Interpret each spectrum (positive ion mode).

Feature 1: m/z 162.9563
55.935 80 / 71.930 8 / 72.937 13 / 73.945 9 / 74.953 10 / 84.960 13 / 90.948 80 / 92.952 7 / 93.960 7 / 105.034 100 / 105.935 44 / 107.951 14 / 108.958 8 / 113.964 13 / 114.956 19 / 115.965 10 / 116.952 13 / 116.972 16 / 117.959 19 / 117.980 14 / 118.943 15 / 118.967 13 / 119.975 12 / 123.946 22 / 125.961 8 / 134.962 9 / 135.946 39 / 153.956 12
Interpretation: Reads as inorganic or metal-containing ion. Estimated probability 0.80. Elutes at 8.8 min.

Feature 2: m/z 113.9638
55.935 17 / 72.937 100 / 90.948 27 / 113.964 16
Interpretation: Reads as inorganic or metal-containing ion. Estimated probability 0.80. Elutes at 8.8 min.

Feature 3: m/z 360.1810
105.034 43 C7H5O+ / 163.076 100 C10H11O2+ / 164.079 13
Interpretation: [M+NH4]+ of C20H22O5; best candidate, uncertain: Di(propylene glycol) dibenzoate, CC(COCC(C)OC(=O)c1ccccc1)OC(=O)c1ccccc1. Likely class: Benzene and substituted derivatives. Estimated probability 0.63. Elutes at 8.9 min.
Chance of each structure for C20H22O5 [M+NH4]+: 63% Di(propylene glycol) dibenzoate, CC(COCC(C)OC(=O)c1ccccc1)OC(=O)c1ccccc1; 14% 2-(2-benzoyloxypropoxy)propyl benzoate, CC(COC(=O)c1ccccc1)OCC(C)OC(=O)c1ccccc1; 6% 2-(1-benzoyloxypropan-2-yloxy)propyl benzoate, CC(COC(=O)c1ccccc1)OC(C)COC(=O)c1ccccc1; 4% 3-(3-benzoyloxypropoxy)propyl benzoate, O=C(OCCCOCCCOC(=O)c1ccccc1)c1ccccc1; 13% none of these

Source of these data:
Source: Mus musculus
Mass spectrometer: Q Exactive
Preparation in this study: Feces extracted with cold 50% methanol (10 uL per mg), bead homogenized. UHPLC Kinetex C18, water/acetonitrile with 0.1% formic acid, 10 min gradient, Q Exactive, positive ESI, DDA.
Method: C18 positive mode DDA Q Exactive
Project: Maternal Infant Mouse Antibiotics
Accession: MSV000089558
